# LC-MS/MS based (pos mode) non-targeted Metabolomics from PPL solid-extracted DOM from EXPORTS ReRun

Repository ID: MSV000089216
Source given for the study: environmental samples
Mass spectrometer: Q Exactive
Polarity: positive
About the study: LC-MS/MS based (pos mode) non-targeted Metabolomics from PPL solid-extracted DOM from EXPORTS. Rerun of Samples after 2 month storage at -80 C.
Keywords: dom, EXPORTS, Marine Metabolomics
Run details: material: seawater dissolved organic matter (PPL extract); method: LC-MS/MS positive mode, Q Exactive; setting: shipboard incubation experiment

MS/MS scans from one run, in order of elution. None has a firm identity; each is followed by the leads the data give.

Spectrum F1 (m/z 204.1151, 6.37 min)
[204.1156,100] = precursor
[69.0706,53] = C5H9+
[105.0470,10] = C5H10Cl+ (C5H9NO lost)
[168.1382,9] = C10H18NO+ (HCl lost)
[100.0764,3] = C5H10NO+
[162.9495,2]
[172.0766,2]
[126.0997,1]
[57.0707,1]
[51.0276,1]
[98.1052,1]
[108.0893,1]
[67.0554,1]
[69.1000,1]
[82.1129,1]
Result: Tentative composition C10H19ClNO+.
Candidates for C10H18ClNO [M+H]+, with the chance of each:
- C=CCCC(=O)NCCCCCCl (in silico) 0.08
- CC(C)=CC(=O)NCCCCCCl (in silico) 0.05
- something else 0.87

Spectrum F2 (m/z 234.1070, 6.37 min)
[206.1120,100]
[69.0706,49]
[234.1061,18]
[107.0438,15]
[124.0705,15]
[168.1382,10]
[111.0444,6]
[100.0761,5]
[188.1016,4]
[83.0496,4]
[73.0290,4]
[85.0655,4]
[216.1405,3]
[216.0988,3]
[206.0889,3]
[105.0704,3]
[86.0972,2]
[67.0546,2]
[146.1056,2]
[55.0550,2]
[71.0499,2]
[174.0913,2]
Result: Tentative composition C11H19ClNO2+. The selected precursor is its M+2 isotope peak.

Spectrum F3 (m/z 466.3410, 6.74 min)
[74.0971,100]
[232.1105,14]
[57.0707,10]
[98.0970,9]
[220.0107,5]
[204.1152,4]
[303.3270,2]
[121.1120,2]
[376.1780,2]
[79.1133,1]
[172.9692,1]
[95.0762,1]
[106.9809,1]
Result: By mass alone: 98.0970 C6H12N+, 74.0971 C4H12N+.

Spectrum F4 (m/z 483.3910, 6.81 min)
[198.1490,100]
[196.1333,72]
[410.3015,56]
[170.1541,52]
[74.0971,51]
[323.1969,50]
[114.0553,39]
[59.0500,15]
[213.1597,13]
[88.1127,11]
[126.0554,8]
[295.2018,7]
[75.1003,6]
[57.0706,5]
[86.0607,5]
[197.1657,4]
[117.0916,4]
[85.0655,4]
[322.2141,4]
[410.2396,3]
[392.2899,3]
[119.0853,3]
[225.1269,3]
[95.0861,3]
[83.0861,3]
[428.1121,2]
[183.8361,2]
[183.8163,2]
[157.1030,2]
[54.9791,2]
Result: Formula candidates: C26H51N4O4+ 0.26. By mass alone: 170.1541 C10H20NO+, 126.0554 C6H8NO2+, 114.0553 C5H8NO2+, 88.1127 C5H14N+, 74.0971 C4H12N+.

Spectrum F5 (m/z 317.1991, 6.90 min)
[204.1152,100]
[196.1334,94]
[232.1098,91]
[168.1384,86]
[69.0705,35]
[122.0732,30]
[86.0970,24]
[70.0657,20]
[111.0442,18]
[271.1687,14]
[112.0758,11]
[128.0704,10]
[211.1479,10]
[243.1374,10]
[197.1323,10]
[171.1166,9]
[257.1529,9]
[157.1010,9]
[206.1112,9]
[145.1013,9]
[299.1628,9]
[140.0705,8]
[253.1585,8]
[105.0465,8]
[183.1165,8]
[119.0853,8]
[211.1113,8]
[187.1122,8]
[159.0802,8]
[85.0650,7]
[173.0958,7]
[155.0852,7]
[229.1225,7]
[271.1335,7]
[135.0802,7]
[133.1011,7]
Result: Likely calcium adduct ion: CaC13H31N3O3+.

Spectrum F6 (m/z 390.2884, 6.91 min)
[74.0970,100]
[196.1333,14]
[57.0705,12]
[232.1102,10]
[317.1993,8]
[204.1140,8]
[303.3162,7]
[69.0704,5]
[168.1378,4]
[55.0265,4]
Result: By mass alone: 74.0970 C4H12N+, 57.0705 C4H9+.

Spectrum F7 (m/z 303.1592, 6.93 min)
[74.0971,100]
[303.1596,38] = precursor
[257.1533,37]
[218.1123,33]
[197.1323,24] = C15H17+
[243.1376,24]
[285.1483,24]
[183.1167,21] = C14H15+
[171.1168,21] = C13H15+
[157.1010,19] = C12H13+
[159.1169,19] = C12H15+
[243.1016,15] = C15H15O3+ (C3H8O lost)
[215.1430,15] = C15H19O+ (C3H4O3 lost)
[169.1011,15] = C13H13+
[197.0957,15]
[185.1329,15] = C14H17+
[257.1175,15] = C16H17O3+ (C2H6O lost)
[173.1322,15] = C13H17+
[107.0861,15] = C8H11+
[133.1011,13] = C10H13+
[161.0959,13] = C11H13O+
[229.1216,13]
[211.1121,13] = C15H15O+ (C3H8O3 lost)
[211.1480,13] = C16H19+ (C2H4O4 lost)
[145.1013,13] = C11H13+
[239.1428,13] = C17H19O+ (CH2O2 + H2O lost)
[285.1827,13]
[199.1116,13] = C14H15O+
[149.9405,12]
[143.0856,12] = C11H11+
[119.0855,12] = C9H11+
[215.1074,12] = C14H15O2+ (C4H8O2 lost)
[93.0700,12] = C7H9+
[57.0705,11] = C4H9+
[201.0908,11] = C13H13O2+
[229.1579,11]
Result: Ion formula C18H23O4+; adduct and structure open.

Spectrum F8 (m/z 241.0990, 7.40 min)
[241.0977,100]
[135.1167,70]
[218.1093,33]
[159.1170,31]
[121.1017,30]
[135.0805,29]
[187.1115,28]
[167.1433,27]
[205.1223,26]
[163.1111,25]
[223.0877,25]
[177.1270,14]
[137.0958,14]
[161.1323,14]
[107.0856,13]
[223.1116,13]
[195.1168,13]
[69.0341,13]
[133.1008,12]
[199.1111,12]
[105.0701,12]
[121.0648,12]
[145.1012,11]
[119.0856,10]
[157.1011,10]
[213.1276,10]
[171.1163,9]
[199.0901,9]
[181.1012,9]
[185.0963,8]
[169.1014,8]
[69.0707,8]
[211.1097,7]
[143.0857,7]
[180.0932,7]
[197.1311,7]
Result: Mass differences fit HCl to 205.1223, C2H2O to 199.0901, HPO3 to 161.1323. By mass alone: 169.1014 C13H13+, 159.1170 C12H15+, 145.1012 C11H13+, 143.0857 C11H11+, 135.0805 C9H11O+, 121.1017 C9H13+, 121.0648 C8H9O+, 119.0856 C9H11+, 107.0856 C8H11+, 105.0701 C8H9+, 69.0341 C4H5O+.

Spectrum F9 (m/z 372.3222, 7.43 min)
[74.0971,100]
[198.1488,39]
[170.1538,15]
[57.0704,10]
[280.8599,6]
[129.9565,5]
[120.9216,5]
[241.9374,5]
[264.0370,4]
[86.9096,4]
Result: By mass alone: 74.0971 C4H12N+, 57.0704 C4H9+.

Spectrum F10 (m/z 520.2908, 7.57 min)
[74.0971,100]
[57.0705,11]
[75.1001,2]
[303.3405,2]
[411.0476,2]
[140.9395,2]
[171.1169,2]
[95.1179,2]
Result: Formula candidates: C28H42NO8+ 0.52. By mass alone: 74.0971 C4H12N+.

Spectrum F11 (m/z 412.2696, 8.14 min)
[74.0971,100] = C4H12N+
[57.0705,11] = C4H9+
[303.3422,8]
Result: Tentative composition C22H38NO6+.

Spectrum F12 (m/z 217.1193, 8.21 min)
[69.0705,100] = C5H9+
[157.1016,75] = C12H13+ (H5NaO2 lost)
[77.0062,70]
[111.0446,69] = C6H7O2+
[171.1170,66]
[97.1016,55] = C7H13+
[83.0861,55] = C6H11+
[55.0549,54] = C4H7+
[91.0216,46]
[57.0706,42] = C4H9+
[189.1272,37]
[199.1112,37]
[71.0861,37] = C5H11+
[175.1114,35] = C12H15O+ (H3NaO lost)
[111.1172,35] = C8H15+
[62.9904,30]
[85.1018,24] = C6H13+
[175.0753,24]
[95.0860,22] = C7H11+
[156.0935,21]
[143.0865,20] = C11H11+ (CH7NaO2 lost)
[119.0854,20] = C9H11+ (C3H7NaO2 lost)
[173.1328,20]
[105.0370,19]
[189.0911,19]
[131.0859,19] = C10H11+ (C2H7NaO2 lost)
[83.0497,18] = C5H7O+
[105.0702,18] = C8H9+
[199.0761,17]
[151.9379,16]
[147.0798,15]
[155.0693,15]
[119.0527,15]
[133.1007,14] = C10H13+ (C2H5NaO2 lost)
[109.1022,14] = C8H13+
[161.1322,14]
Result: Tentative composition C12H18NaO2+. Another ion of the same compound would help confirm this.

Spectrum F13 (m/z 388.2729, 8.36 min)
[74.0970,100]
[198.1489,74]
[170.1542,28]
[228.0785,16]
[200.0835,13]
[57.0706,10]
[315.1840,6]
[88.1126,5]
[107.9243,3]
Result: By mass alone: 170.1542 C10H20NO+, 74.0970 C4H12N+.

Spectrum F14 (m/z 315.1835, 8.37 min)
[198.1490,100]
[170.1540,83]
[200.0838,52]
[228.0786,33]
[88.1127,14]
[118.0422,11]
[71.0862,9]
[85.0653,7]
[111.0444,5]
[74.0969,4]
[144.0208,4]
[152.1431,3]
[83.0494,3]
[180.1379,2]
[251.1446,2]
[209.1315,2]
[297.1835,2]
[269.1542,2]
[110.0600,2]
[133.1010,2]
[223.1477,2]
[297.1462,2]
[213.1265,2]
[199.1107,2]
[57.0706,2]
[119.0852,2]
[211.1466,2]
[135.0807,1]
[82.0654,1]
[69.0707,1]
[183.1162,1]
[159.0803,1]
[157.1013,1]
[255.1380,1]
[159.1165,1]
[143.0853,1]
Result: By mass alone: 170.1540 C10H20NO+, 111.0444 C6H7O2+, 88.1127 C5H14N+, 85.0653 C5H9O+.

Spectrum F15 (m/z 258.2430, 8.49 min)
[226.1805,100]
[83.0862,86] = C6H11+
[69.0706,78] = C5H9+
[97.1016,60] = C7H13+
[163.1480,59] = C12H19+ (C3H13NO2 lost)
[57.0706,54] = C4H9+
[81.0705,46] = C6H9+
[95.0861,45] = C7H11+
[107.0858,43] = C8H11+
[121.1015,43] = C9H13+
[135.1170,38] = C10H15+
[180.1744,37] = C12H22N+ (C3H10O2 lost)
[149.1323,34]
[109.1020,31] = C8H13+
[55.0550,30] = C4H7+
[71.0863,29] = C5H11+
[205.1947,29]
[93.0703,26] = C7H9+
[223.2055,26] = C15H27O+ (H2O + NH3 lost)
[181.1581,26]
[111.0807,23] = C7H11O+
[67.0549,23] = C5H7+
[123.1170,22] = C9H15+
[97.0654,22] = C6H9O+
[125.0960,18] = C8H13O+
[111.1170,17] = C8H15+
[240.2322,16] = C15H30NO+ (H2O lost)
[173.1326,16]
[85.1017,16] = C6H13+
[114.0914,13] = C6H12NO+
[139.1115,13] = C9H15O+
[153.1276,12]
[198.1848,11]
[71.0496,9] = C4H7O+
[100.0761,9] = C5H10NO+
[222.1190,9]
Result: Ion formula C15H32NO2+; adduct and structure open. Class: Fatty Acyls.

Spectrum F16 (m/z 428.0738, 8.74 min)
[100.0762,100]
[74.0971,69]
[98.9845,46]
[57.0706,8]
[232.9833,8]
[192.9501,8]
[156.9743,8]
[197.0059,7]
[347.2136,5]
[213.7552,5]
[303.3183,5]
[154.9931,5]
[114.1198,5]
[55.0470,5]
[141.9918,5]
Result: By mass alone: 100.0762 C5H10NO+, 74.0971 C4H12N+.
